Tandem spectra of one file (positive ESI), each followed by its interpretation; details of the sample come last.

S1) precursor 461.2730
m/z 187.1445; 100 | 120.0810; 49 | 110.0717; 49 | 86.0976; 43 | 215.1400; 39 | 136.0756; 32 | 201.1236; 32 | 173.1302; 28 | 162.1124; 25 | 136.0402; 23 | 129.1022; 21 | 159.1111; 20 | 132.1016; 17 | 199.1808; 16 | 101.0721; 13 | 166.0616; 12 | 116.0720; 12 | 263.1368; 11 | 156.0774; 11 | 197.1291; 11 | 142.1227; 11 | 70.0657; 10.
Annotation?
By mass alone: 116.0720 C5H10NO2+, 101.0721 C4H9N2O+, 86.0976 C5H12N+, 70.0657 C4H8N+. Retention time: 223 s.

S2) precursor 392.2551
m/z 86.0975; 100 C5H12N+ | 199.1811; 61 C11H23N2O+ | 120.0812; 49 C8H10N+ | 159.0911; 34 C10H11N2+ | 170.0615; 25 C11H8NO+ | 132.0811; 21 C9H10N+ | 188.0696; 21 C11H10NO2+ | 84.0822; 20 C5H10N+ | 144.0813; 17 C10H10N+ | 129.1018; 17 C6H13N2O+ | 110.0713; 17 C5H8N3+ | 146.0599; 17 C9H8NO+ | 130.0653; 16 C9H8N+ | 279.1696; 16 C15H23N2O3+ | 107.0862; 13 C8H11+ | 70.0662; 11 C4H8N+ | 121.1021; 11 C9H13+ | 147.1145; 10 C6H15N2O2+ | 267.1012; 10 | 158.0979; 9 C11H12N+ | 175.1167; 9 | 121.0833; 8.
What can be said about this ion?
Ion C21H34N3O4+, likely [M+H]+ of C21H33N3O4; structure open. (p = 0.86). Retention time: 223 s.
Chance of each structure for C21H33N3O4 [M+H]+: 8% Leu-Leu-Phe, CC(C)CC(N)C(=O)NC(CC(C)C)C(=O)NC(Cc1ccccc1)C(=O)O | 4% Ile-Leu-Phe, CCC(C)C(N)C(=O)NC(CC(C)C)C(=O)NC(Cc1ccccc1)C(=O)O | 3% Leu-Ile-Phe, CCC(C)C(NC(=O)C(N)CC(C)C)C(=O)NC(Cc1ccccc1)C(=O)O | 85% not listed

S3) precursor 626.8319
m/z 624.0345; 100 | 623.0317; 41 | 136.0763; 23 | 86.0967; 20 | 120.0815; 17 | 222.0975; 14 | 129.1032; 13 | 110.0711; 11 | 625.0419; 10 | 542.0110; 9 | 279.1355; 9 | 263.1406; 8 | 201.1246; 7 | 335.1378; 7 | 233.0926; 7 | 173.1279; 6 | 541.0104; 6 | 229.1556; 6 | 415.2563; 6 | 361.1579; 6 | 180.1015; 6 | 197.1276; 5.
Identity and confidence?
By mass alone: 86.0967 C5H12N+. Retention time: 223 s.

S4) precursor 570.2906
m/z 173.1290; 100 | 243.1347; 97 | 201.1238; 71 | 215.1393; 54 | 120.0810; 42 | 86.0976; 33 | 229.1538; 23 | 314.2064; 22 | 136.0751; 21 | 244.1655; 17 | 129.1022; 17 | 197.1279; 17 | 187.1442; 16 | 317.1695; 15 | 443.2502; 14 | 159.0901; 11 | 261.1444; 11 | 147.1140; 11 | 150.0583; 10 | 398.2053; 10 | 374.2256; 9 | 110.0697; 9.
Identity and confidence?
By mass alone: 86.0976 C5H12N+. Retention time: 223 s.

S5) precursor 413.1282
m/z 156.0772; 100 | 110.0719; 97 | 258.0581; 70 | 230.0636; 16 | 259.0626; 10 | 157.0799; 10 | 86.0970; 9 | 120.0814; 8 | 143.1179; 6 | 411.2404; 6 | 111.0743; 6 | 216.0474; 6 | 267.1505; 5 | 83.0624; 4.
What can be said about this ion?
Tentative formulas, best first: C20H21N4O4S+, score 0.18. By mass alone: 86.0970 C5H12N+. Retention time: 224 s.

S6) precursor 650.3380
m/z 247.1293; 100 C10H19N2O5+ | 360.2133; 59 | 263.1381; 45 | 388.2081; 32 | 120.0806; 26 C8H10N+ | 274.1407; 19 C11H20N3O5+ | 229.1199; 18 | 100.0767; 18 C5H10NO+ | 250.1290; 17 | 213.1601; 17 C11H21N2O2+ | 116.0716; 17 C5H10NO2+ | 370.1985; 16 | 361.2171; 15 | 248.1338; 15 | 342.2048; 15 | 129.1023; 14 C6H13N2O+ | 86.0986; 13 | 241.1546; 13 C12H21N2O3+ | 535.2714; 13 | 136.0759; 10 C8H10NO+ | 363.2129; 10 | 389.2113; 9.
Which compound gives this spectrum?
Ion C31H48N5O10+, likely [M+H]+ of C31H47N5O10; structure open. (p = 0.79). Retention time: 224 s.

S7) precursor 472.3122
m/z 263.1403; 100 | 86.0974; 64 C5H12N+ | 200.1400; 53 C9H18N3O2+ | 120.0817; 48 C8H10N+ | 229.1535; 33 C11H21N2O3+ | 185.1652; 30 C10H21N2O+ | 70.0655; 26 C4H8N+ | 228.1353; 26 C10H18N3O3+ | 183.1149; 23 | 116.0720; 20 C5H10NO2+ | 217.1373; 19 | 187.1441; 17 C9H19N2O2+ | 129.1028; 17 C6H13N2O+ | 110.0711; 17 C5H8N3+ | 201.1243; 16 C9H17N2O3+ | 84.0821; 16 C5H10N+ | 136.0764; 13 C8H10NO+ | 172.1156; 12 | 141.1038; 12 C7H13N2O+ | 155.1164; 11 | 130.0874; 10 C6H12NO2+ | 137.0572; 10 C3H9N2O4+.
Identity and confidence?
Ion C22H42N5O6+, likely [M+H]+ of C22H41N5O6; structure open. (p = 0.74). Retention time: 225 s.

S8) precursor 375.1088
m/z 297.0764; 100 C17H13O5+ loss of C2H6O3 | 357.0969; 55 C19H17O7+ loss of H2O | 149.0601; 33 C9H9O2+ | 314.0792; 26 | 181.0503; 21 C9H9O4+ | 163.0397; 20 C9H7O3+ | 269.0823; 19 C16H13O4+ | 298.0799; 16 | 161.0606; 15 C10H9O2+ | 311.0916; 10 C18H15O5+ loss of CH2O2 + H2O | 296.0683; 10 | 223.0611; 9 C11H11O5+ | 358.1014; 8 | 195.0658; 7 C10H11O4+ | 321.0762; 7 C19H13O5+ loss of 3 H2O | 203.0713; 6 C12H11O3+ | 123.0438; 6 C7H7O2+ | 135.0453; 6 C8H7O2+ | 121.0658; 5 C8H9O+ | 107.0497; 4 C7H7O+ | 271.0962; 4 C16H15O4+.
Annotation?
Ion C19H19O8+, likely [M+H]+ of C19H18O8; structure open. (p = 0.89). Retention time: 227 s.

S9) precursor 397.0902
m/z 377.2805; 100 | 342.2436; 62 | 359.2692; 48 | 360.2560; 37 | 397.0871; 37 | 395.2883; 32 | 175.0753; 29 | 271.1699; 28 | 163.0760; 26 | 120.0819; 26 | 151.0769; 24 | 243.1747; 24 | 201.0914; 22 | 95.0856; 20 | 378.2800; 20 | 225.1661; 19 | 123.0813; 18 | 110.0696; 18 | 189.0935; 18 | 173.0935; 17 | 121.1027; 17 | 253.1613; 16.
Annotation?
By mass alone: 121.1027 C9H13+. Retention time: 228 s.

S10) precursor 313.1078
m/z 267.1026; 100 C17H15O3+ loss of CH2O2 | 249.0917; 65 C17H13O2+ loss of CH2O2 + H2O | 225.0914; 50 C15H13O2+ loss of C3H4O3 | 221.0962; 41 C16H13O+ loss of C2H4O4 | 295.0966; 33 C18H15O4+ loss of H2O | 277.0871; 31 C18H13O3+ loss of 2 H2O | 107.0498; 23 C7H7O+ | 253.0869; 20 C16H13O3+ loss of C2H4O2 | 207.0812; 17 C15H11O+ | 268.1060; 14 | 210.0682; 13 | 173.0601; 12 C11H9O2+ | 250.0950; 11 | 179.0853; 10 C14H11+ | 231.0810; 10 C17H11O+ loss of CH6O4 | 226.0949; 9 | 197.0961; 9 C14H13O+ | 239.1082; 9 C16H15O2+ loss of C2H2O3 | 145.0647; 8 C10H9O+ | 271.0975; 7 C16H15O4+ loss of C2H2O | 211.0757; 6 C14H11O2+ | 222.0989; 5.
What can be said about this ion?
Ion C18H17O5+, likely [M+H]+ of C18H16O5; structure open. (p = 0.90). Retention time: 229 s.

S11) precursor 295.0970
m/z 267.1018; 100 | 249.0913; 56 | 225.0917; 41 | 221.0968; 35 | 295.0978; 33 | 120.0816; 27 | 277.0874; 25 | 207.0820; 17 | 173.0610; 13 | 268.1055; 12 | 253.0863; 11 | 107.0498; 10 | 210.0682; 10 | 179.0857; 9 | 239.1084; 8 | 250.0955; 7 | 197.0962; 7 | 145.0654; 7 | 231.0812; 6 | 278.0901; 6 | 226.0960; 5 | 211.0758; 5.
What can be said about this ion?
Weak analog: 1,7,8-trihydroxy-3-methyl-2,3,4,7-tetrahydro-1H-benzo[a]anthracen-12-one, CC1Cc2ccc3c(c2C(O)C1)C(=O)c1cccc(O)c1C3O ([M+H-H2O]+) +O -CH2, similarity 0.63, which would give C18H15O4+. Tentative formulas, best first: C10H19N2O6S+, score 0.23; C13H16ClN4O2+, score 0.14. Precursor loses H2O to 277.0874, CO to 267.1018, CH2O2 to 249.0913, C2H2O3 to 221.0968. Retention time: 229 s.

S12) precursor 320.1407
m/z 257.1078; 100 C18H13N2+ loss of CH5NO2 | 258.1125; 19 | 259.1228; 19 C18H15N2+ loss of CH3NO2 | 303.1136; 16 C19H15N2O2+ loss of NH3 | 318.2067; 14 | 256.1016; 14 | 243.0927; 14 C17H11N2+ loss of C2H7NO2 | 285.1018; 11 C19H13N2O+ loss of H2O + NH3 | 245.1083; 8 C17H13N2+ loss of C2H5NO2 | 244.0987; 6.
Annotation?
Ion C19H18N3O2+, likely [M+H]+ of C19H17N3O2; structure open. A better scan would help confirm this. (p = 0.74). Retention time: 232 s.
Chance of each structure for C19H17N3O2 [M+H]+: 14% 2-amino-3-[2-(1H-indol-3-yl)-1H-indol-3-yl]propanoic acid, NC(Cc1c(-c2c[nH]c3ccccc23)[nH]c2ccccc12)C(=O)O | 86% not listed

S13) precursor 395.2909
m/z 120.0811; 100 C8H10N+ | 377.2784; 35 C22H37N2O3+ loss of H2O | 342.2431; 32 C22H32NO2+ loss of 2 H2O + NH3 | 86.0979; 31 C5H12N+ | 359.2650; 30 | 243.1733; 22 C12H23N2O3+ | 121.1006; 20 C9H13+ | 175.0743; 20 C11H11O2+ | 393.1923; 19 | 121.0827; 18 | 187.1454; 16 C9H19N2O2+ | 271.1699; 16 | 360.2599; 16 | 147.1169; 15 C11H15+ | 225.1640; 15 | 84.0808; 14 C5H10N+ | 234.1688; 14 C11H24NO4+ | 110.0727; 14 | 393.2744; 13 | 91.0540; 13 C7H7+ | 378.2802; 13 | 147.0794; 13 C10H11O+.
Identity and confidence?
Best ion formula, uncertain: C22H39N2O4+. A better scan would help confirm this. (p = 0.78). Retention time: 233 s.

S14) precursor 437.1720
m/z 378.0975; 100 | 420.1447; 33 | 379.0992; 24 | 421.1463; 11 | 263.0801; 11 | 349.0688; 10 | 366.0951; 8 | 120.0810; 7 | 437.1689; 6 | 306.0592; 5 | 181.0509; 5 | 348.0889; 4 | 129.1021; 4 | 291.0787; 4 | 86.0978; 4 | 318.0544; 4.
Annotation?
Tentative formulas, best first: C22H26N2NaO6+, score 0.19. Precursor loses NH3 to 420.1447, C3H9N to 378.0975. Retention time: 234 s.

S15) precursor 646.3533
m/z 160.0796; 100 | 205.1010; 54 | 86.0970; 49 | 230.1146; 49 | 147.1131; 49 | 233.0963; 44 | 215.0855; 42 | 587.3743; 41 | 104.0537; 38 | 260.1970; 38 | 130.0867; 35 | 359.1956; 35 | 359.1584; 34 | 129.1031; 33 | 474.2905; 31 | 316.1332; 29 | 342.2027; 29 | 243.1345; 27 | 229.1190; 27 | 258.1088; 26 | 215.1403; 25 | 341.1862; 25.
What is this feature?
By mass alone: 86.0970 C5H12N+. Retention time: 234 s.

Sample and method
Organism or sample type: Mus musculus
MS platform: maXis
Study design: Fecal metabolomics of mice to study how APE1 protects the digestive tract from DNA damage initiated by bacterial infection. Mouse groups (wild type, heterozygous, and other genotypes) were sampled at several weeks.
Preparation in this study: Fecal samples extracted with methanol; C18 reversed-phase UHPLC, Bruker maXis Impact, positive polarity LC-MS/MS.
Extract: methanol
Material: feces
Method: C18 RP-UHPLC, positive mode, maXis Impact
Data set: SEED Mouse Fecal
MassIVE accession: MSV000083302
